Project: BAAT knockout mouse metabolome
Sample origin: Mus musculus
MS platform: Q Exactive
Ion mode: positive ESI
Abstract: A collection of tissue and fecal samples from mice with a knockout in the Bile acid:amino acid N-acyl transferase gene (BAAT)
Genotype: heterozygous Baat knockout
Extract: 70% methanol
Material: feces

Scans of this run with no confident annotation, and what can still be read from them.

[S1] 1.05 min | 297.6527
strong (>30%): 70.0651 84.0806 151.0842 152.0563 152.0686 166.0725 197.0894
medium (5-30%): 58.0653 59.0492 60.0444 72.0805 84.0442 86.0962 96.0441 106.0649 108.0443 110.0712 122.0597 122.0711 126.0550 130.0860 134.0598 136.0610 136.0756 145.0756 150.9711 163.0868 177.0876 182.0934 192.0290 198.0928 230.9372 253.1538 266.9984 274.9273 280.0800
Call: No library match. Formula: undetermined. Low-mass fragments fit 96.0441 C5H6NO+, 86.0962 C5H12N+, 84.0806 C5H10N+, 84.0442 C4H6NO+, 72.0805 C4H10N+, 70.0651 C4H8N+, 60.0444 C2H6NO+, 59.0492 C3H7O+, 58.0653 C3H8N+. Often a marker: 84.0806 (lysine or pipecolate immonium), 70.0651 (proline immonium); isomers are possible.

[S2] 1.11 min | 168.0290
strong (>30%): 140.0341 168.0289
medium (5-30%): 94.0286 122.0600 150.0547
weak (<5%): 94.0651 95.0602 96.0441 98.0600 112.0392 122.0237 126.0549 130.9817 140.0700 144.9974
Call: Likely formula C7H5NO4 ([M+H]+, ion C7H6NO4+). This scan alone may not settle the call. Estimated probability 0.84.
Chance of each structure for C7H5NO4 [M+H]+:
- 2,6-Pyridinedicarboxylic acid, O=C(O)c1cccc(C(=O)O)n1, p=0.11
- Lutidinic acid, O=C(O)c1ccnc(C(=O)O)c1, p=0.07
- Dinicotinic acid, O=C(O)c1cncc(C(=O)O)c1, p=0.04
- 6-formyl-4-oxo-1H-pyridine-2-carboxylic acid, O=Cc1cc(=O)cc(C(=O)O)[nH]1, p=0.03
- something else, p=0.75
Peak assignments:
- 94.0286 C5H4NO+ (C2H2O3 lost)
- 96.0441 C5H6NO+ (C2O3 lost)
- 112.0392 C5H6NO2+ (C2O2 lost)
- 140.0341 C6H6NO3+ (CO lost)
- 168.0289 C7H6NO4+ precursor

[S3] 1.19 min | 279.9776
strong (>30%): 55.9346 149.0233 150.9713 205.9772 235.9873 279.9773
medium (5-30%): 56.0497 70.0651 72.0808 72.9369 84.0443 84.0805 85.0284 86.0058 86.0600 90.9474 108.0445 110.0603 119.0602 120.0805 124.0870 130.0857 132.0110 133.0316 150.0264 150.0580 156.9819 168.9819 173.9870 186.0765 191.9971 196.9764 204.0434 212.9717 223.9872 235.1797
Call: Probably not a sample metabolite as such: iron adduct ion, FeC12H6N3O2+. Estimated probability 0.80.

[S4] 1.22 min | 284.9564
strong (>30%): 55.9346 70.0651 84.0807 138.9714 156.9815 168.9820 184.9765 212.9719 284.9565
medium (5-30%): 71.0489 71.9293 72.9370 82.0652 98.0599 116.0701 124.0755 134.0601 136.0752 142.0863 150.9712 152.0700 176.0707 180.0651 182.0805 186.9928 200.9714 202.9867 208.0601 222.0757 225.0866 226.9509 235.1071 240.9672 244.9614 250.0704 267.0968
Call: Probably not a sample metabolite as such: iron adduct ion, FeC8H7NO7+. Estimated probability 0.76.

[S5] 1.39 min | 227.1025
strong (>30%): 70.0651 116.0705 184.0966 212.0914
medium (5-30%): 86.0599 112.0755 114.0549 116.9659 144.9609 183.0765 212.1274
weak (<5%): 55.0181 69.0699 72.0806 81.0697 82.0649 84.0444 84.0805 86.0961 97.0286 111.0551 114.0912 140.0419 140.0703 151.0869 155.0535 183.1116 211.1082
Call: Composition C10H15N2O4+; not identified further. Likely class: Carboxylic acids and derivatives. Estimated probability 0.95.
Peak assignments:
- 70.0651 C4H8N+ (C6H7NO4 lost)
- 84.0805 C5H10N+ (C5H5NO4 lost)
- 86.0599 C4H8NO+ (C6H7NO3 lost)
- 111.0551 C5H7N2O+ (C5H8O3 lost)
- 112.0755 C6H10NO+ (C4H5NO3 lost)
- 114.0549 C5H8NO2+ (C5H7NO2 lost)
- 116.0705 C5H10NO2+ (C5H5NO2 lost)
- 183.0765 C8H11N2O3+ (C2H4O lost)
- 184.0966 C9H14NO3+ (HNCO lost)

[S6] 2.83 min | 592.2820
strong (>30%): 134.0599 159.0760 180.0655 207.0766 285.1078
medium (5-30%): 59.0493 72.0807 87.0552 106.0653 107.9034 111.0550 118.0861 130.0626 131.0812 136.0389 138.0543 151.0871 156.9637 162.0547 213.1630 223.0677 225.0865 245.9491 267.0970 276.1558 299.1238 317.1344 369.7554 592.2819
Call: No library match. Formula: undetermined. Low-mass fragments fit 159.0760 C6H11N2O3+, 131.0812 C5H11N2O2+, 118.0861 C5H12NO2+, 111.0550 C5H7N2O+, 106.0653 C7H8N+, 87.0552 C3H7N2O+, 72.0807 C4H10N+, 59.0493 C3H7O+.

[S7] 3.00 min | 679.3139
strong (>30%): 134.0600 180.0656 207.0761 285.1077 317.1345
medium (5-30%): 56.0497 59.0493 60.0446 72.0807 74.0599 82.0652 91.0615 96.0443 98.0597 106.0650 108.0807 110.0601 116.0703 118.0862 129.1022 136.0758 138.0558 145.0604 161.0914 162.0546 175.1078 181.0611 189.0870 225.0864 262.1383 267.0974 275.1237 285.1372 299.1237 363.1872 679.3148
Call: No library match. Formula: undetermined. Low-mass fragments fit 161.0914 C6H13N2O3+, 145.0604 C5H9N2O3+, 136.0758 C8H10NO+, 129.1022 C6H13N2O+, 118.0862 C5H12NO2+, 116.0703 C5H10NO2+, 110.0601 C6H8NO+, 108.0807 C7H10N+, 106.0650 C7H8N+, 98.0597 C5H8NO+, 96.0443 C5H6NO+, 82.0652 C5H8N+, 74.0599 C3H8NO+, 72.0807 C4H10N+, 60.0446 C2H6NO+, 59.0493 C3H7O+, 56.0497 C3H6N+.

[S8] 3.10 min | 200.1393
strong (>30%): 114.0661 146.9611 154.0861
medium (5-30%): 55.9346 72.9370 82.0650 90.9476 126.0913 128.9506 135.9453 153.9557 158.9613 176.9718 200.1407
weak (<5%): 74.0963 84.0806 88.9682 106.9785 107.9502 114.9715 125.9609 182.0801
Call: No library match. Formula: undetermined. Low-mass fragments fit 154.0861 C8H12NO2+, 126.0913 C7H12NO+, 114.0661 C4H8N3O+, 82.0650 C5H8N+.

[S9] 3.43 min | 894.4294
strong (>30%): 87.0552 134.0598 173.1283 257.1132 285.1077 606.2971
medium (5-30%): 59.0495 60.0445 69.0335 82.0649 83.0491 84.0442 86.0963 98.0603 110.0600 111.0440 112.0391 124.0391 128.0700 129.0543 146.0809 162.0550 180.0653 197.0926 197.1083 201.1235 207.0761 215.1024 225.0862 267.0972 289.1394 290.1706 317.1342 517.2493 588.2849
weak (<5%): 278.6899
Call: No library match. Formula: undetermined. Low-mass fragments fit 173.1283 C8H17N2O2+, 146.0809 C6H12NO3+, 129.0543 C6H9O3+, 124.0391 C6H6NO2+, 112.0391 C5H6NO2+, 111.0440 C6H7O2+, 110.0600 C6H8NO+, 98.0603 C5H8NO+, 87.0552 C3H7N2O+, 86.0963 C5H12N+, 84.0442 C4H6NO+, 83.0491 C5H7O+, 82.0649 C5H8N+, 69.0335 C4H5O+, 60.0445 C2H6NO+, 59.0495 C3H7O+. Often a marker: 86.0963 (leucine or isoleucine immonium); isomers are possible.

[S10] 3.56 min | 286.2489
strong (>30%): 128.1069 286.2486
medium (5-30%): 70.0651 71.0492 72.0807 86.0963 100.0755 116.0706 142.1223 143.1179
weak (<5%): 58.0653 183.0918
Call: Likely formula C15H31N3O2 ([M+H]+, ion C15H32N3O2+). Estimated probability 0.84.
Chance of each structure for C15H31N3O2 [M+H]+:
- CCCC(=O)NCCCCNCCCNC(=O)CCC (in silico), p=0.09
- CC(C)C(=O)NCCCCNCCCNC(=O)C(C)C (in silico), p=0.06
- something else, p=0.85
Peak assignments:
- 70.0651 C4H8N+
- 71.0492 C4H7O+
- 72.0807 C4H10N+
- 86.0963 C5H12N+
- 100.0755 C5H10NO+ (C10H22N2O lost)
- 116.0706 C5H10NO2+ (C10H22N2 lost)
- 128.1069 C7H14NO+ (C8H18N2O lost)
- 142.1223 C8H16NO+ (C7H16N2O lost)
- 143.1179 C7H15N2O+ (C8H17NO lost)
- 286.2486 C15H32N3O2+ precursor

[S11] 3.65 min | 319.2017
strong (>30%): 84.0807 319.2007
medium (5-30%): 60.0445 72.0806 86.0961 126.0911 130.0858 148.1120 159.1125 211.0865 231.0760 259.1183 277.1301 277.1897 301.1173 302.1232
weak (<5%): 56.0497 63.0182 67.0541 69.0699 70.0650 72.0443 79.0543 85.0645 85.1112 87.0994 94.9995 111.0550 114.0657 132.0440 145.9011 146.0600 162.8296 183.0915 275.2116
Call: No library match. Formula: undetermined. Low-mass fragments fit 159.1125 C7H15N2O2+, 148.1120 C10H14N+, 130.0858 C6H12NO2+, 126.0911 C7H12NO+, 114.0657 C4H8N3O+, 111.0550 C5H7N2O+, 86.0961 C5H12N+, 85.0645 C5H9O+, 84.0807 C5H10N+, 79.0543 C6H7+, 72.0806 C4H10N+, 72.0443 C3H6NO+, 70.0650 C4H8N+, 69.0699 C5H9+, 67.0541 C5H7+, 60.0445 C2H6NO+, 56.0497 C3H6N+. Often a marker: 86.0961 (leucine or isoleucine immonium), 84.0807 (lysine or pipecolate immonium); isomers are possible.

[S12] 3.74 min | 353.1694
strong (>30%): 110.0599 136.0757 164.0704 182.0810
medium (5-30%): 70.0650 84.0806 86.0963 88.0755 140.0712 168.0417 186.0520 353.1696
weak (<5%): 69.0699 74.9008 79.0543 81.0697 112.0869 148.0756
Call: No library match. Formula candidates: C17H25N2O6+ (score 0.40, explains 92%). Low-mass fragments fit 136.0757 C8H10NO+, 110.0599 C6H8NO+, 88.0755 C4H10NO+, 86.0963 C5H12N+, 84.0806 C5H10N+, 70.0650 C4H8N+. Often a marker: 136.0757 (tyrosine immonium); isomers are possible.

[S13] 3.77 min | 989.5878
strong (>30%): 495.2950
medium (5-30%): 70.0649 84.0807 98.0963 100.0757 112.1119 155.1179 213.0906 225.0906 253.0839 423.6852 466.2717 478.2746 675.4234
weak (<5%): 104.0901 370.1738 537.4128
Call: Likely formula C28H38N4O4 ([2M+H]+, ion C56H77N8O8+). Another ion of the same compound would help confirm this. Estimated probability 0.77.
Peak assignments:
- 70.0649 C4H8N+
- 84.0807 C5H10N+
- 98.0963 C6H12N+
- 100.0757 C5H10NO+
- 112.1119 C7H14N+
- 155.1179 C8H15N2O+
- 213.0906 C14H13O2+
- 225.0906 C15H13O2+
- 253.0839 C12H9N6O+
- 466.2717 C28H32N7+
- 478.2746 C33H36NO2+

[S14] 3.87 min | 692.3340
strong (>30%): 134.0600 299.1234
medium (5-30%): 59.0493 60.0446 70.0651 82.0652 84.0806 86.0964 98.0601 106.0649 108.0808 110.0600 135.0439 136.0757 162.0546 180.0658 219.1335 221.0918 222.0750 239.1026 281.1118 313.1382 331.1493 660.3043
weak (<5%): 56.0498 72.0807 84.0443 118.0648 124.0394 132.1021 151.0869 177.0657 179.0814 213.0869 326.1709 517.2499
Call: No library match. Formula: undetermined. Low-mass fragments fit 136.0757 C8H10NO+, 110.0600 C6H8NO+, 108.0808 C7H10N+, 106.0649 C7H8N+, 98.0601 C5H8NO+, 86.0964 C5H12N+, 84.0806 C5H10N+, 82.0652 C5H8N+, 70.0651 C4H8N+, 60.0446 C2H6NO+, 59.0493 C3H7O+. Often a marker: 136.0757 (tyrosine immonium), 86.0964 (leucine or isoleucine immonium); isomers are possible.

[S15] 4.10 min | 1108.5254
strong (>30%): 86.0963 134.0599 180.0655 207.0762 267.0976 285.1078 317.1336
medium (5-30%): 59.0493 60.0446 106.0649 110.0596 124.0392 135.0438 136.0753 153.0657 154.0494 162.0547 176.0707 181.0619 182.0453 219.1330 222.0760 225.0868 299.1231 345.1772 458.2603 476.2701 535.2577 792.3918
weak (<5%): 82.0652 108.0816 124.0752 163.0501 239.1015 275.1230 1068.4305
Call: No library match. Formula: undetermined. Low-mass fragments fit 154.0494 C7H8NO3+, 153.0657 C7H9N2O2+, 136.0753 C8H10NO+, 124.0392 C6H6NO2+, 110.0596 C6H8NO+, 106.0649 C7H8N+, 86.0963 C5H12N+, 60.0446 C2H6NO+, 59.0493 C3H7O+. Often a marker: 86.0963 (leucine or isoleucine immonium); isomers are possible.

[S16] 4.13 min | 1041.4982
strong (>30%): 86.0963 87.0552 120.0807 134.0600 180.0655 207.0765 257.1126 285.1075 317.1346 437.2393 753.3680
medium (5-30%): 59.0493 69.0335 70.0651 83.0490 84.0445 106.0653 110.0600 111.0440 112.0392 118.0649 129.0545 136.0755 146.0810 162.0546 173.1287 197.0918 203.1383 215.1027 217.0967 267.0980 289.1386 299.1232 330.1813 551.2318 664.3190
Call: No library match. Formula: undetermined. Low-mass fragments fit 173.1287 C8H17N2O2+, 146.0810 C6H12NO3+, 136.0755 C8H10NO+, 129.0545 C6H9O3+, 120.0807 C8H10N+, 118.0649 C8H8N+, 112.0392 C5H6NO2+, 111.0440 C6H7O2+, 110.0600 C6H8NO+, 106.0653 C7H8N+, 87.0552 C3H7N2O+, 86.0963 C5H12N+, 84.0445 C4H6NO+, 83.0490 C5H7O+, 70.0651 C4H8N+, 69.0335 C4H5O+, 59.0493 C3H7O+. Often a marker: 120.0807 (phenylalanine immonium), 86.0963 (leucine or isoleucine immonium); isomers are possible.
